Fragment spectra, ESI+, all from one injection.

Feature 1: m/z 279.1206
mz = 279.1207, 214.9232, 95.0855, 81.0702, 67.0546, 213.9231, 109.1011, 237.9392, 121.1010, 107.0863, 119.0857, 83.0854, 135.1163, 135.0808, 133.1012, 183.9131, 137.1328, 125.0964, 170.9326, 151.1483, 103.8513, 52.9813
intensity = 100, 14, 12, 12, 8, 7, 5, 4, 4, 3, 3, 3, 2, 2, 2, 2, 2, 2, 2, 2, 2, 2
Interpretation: Tentative composition C13H20NaO5+. This ion alone may not settle the call. Eluted at 7.9 min.
Assigned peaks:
- 279.1207: precursor
- 151.1483: C11H19+
- 137.1328: C10H17+
- 135.1163: C10H15+
- 135.0808: C9H11O+
- 125.0964: C8H13O+
- 119.0857: C9H11+
- 109.1011: C8H13+
- 107.0863: C8H11+
- 95.0855: C7H11+
- 83.0854: C6H11+
- 81.0702: C6H9+
- 67.0546: C5H7+

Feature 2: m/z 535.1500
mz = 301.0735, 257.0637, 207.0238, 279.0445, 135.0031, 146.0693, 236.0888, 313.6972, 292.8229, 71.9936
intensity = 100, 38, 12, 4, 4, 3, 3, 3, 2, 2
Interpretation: Tentative formulas, best first: C23H27N4O9S+ 0.15. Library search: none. Eluted at 3.8 min.

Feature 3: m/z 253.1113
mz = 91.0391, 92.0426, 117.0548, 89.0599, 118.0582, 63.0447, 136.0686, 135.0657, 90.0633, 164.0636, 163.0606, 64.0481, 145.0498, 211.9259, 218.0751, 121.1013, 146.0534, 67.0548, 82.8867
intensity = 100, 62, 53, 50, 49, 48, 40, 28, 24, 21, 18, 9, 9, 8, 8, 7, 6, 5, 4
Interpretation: Tentatively 2-[2-(2-hydroxypropanoyloxy)propanoyloxy]propanoic acid, CC(O)C(=O)OC(C)C(=O)OC(C)C(=O)O (C9H14O7, [M+NH4]+). Likely class: Carboxylic acids and derivatives. What was isolated is the M+1 isotope of that ion. Eluted at 3.8 min.

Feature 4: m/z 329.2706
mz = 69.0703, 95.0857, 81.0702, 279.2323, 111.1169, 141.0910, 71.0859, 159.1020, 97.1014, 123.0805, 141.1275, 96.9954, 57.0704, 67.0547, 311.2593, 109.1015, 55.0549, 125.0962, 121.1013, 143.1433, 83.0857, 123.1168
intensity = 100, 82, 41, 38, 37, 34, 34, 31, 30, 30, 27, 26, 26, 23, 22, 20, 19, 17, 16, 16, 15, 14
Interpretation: C19H37O4+; most likely C19H36O4 as [M+H]+. No structure assigned. Eluted at 11.3 min.
Assigned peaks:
- 311.2593: C19H35O3+ (H2O lost)
- 279.2323: C18H31O2+ (CH6O2 lost)
- 159.1020: C8H15O3+
- 143.1433: C9H19O+
- 141.1275: C9H17O+
- 141.0910: C8H13O2+
- 125.0962: C8H13O+
- 123.1168: C9H15+
- 123.0805: C8H11O+
- 111.1169: C8H15+
- 109.1015: C8H13+
- 97.1014: C7H13+
- 95.0857: C7H11+
- 83.0857: C6H11+
- 81.0702: C6H9+
- 71.0859: C5H11+
- 69.0703: C5H9+
- 67.0547: C5H7+
- 57.0704: C4H9+
- 55.0549: C4H7+

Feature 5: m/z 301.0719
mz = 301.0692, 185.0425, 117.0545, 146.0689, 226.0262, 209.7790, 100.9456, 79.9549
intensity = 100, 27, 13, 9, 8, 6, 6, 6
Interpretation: Fragments with one fitting formula: 117.0545 C5H9O3+. Formula: undetermined. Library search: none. Eluted at 4.0 min.

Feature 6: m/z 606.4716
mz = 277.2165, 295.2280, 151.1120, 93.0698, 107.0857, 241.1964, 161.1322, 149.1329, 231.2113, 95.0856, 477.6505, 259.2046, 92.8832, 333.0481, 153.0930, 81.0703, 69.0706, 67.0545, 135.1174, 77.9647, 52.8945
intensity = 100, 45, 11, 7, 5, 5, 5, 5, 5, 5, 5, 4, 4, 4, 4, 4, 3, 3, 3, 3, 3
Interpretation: Tentatively the lipid FA 18:3;O (C18H30O3, [2M+NH4]+). This ion alone may not settle the call. Eluted at 11.3 min.
Assigned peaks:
- 295.2280: C18H31O3+
- 277.2165: C18H29O2+
- 241.1964: C18H25+
- 231.2113: C17H27+
- 161.1322: C12H17+
- 151.1120: C10H15O+
- 149.1329: C11H17+
- 107.0857: C8H11+
- 95.0856: C7H11+
- 93.0698: C7H9+

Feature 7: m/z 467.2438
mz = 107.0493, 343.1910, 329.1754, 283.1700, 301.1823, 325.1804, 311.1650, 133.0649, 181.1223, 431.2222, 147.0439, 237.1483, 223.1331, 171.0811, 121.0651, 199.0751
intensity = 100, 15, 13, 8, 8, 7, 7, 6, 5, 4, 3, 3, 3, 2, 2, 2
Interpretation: Tentative formulas, best first: C28H35O6+ 0.80. If C28H35O6+: fragments: 431.2222 C28H31O4+, 343.1910 C21H27O4+, 329.1754 C20H25O4+, 325.1804 C21H25O3+, 311.1650 C20H23O3+, 283.1700 C19H23O2+, 181.1223 C11H17O2+, 133.0649 C9H9O+, 107.0493 C7H7O+. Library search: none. Eluted at 10.0 min.

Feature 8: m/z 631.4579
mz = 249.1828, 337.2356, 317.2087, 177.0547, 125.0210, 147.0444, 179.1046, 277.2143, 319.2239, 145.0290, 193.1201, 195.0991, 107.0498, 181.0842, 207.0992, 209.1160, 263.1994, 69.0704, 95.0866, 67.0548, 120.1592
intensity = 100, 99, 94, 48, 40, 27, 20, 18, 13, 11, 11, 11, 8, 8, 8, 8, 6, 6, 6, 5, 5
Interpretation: Fragments with one fitting formula: 107.0498 C7H7O+, 69.0704 C5H9+, 67.0548 C5H7+. Formula: undetermined. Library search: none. Eluted at 11.2 min.

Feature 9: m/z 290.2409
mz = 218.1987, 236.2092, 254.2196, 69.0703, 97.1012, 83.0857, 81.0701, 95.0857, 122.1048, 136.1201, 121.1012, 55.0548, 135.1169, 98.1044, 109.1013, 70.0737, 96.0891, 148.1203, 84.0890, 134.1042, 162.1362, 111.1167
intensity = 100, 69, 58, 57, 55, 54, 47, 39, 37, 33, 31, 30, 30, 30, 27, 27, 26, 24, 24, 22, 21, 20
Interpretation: The ion is C16H33O4+. What was isolated is the M+1 isotope of that ion. Eluted at 8.5 min.

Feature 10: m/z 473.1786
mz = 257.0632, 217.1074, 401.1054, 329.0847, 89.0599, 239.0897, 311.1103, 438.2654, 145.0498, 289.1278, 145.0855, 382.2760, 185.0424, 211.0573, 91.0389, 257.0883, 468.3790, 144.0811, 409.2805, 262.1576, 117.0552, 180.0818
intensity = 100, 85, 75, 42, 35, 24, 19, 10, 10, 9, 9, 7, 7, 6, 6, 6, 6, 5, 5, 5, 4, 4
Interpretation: Fragments with one fitting formula: 145.0498 C6H9O4+, 144.0811 C10H10N+, 91.0389 C3H7O3+, 89.0599 C4H9O2+. Formula: undetermined. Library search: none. Eluted at 7.9 min.

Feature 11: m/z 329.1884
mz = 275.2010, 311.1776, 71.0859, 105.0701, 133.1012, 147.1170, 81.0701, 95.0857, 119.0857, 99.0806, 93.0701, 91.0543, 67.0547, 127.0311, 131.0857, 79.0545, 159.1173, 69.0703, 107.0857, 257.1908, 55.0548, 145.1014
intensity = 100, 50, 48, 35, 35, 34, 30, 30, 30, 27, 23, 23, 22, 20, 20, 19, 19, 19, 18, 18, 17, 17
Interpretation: Tentative composition C19H30KO2+. This ion alone may not settle the call. Eluted at 11.4 min.
Assigned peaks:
- 311.1776: C19H28KO+ (H2O lost)
- 275.2010: C18H27O2+ (CH3K lost)
- 257.1908: C18H25O+ (CH5KO lost)
- 159.1173: C12H15+
- 147.1170: C11H15+
- 145.1014: C11H13+
- 131.0857: C10H11+
- 119.0857: C9H11+
- 107.0857: C8H11+
- 105.0701: C8H9+
- 99.0806: C6H11O+
- 95.0857: C7H11+
- 93.0701: C7H9+
- 91.0543: C7H7+
- 81.0701: C6H9+
- 79.0545: C6H7+
- 71.0859: C5H11+
- 69.0703: C5H9+
- 67.0547: C5H7+
- 55.0548: C4H7+

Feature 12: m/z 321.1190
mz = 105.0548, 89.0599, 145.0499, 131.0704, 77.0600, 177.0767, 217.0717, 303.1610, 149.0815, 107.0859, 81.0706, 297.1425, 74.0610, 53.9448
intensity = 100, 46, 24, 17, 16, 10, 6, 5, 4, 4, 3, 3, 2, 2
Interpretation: Tentative composition C13H21O9+. Eluted at 7.1 min.
Chance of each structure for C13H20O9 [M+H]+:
- COC(=O)C(C)OC(=O)C(C)OC(=O)C(C)OC(=O)C(C)O (in silico) 0.13
- other 0.87
Assigned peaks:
- 217.0717: C9H13O6+
- 177.0767: C7H13O5+
- 149.0815: C6H13O4+
- 145.0499: C6H9O4+
- 131.0704: C6H11O3+
- 105.0548: C4H9O3+
- 89.0599: C4H9O2+
- 77.0600: C3H9O2+

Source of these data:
Mass spectrometer: Q Exactive
Material: Pickles
Extract: methanol-water 1:1
Method: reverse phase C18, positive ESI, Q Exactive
Project: Burger ingredients common human diet
Accession: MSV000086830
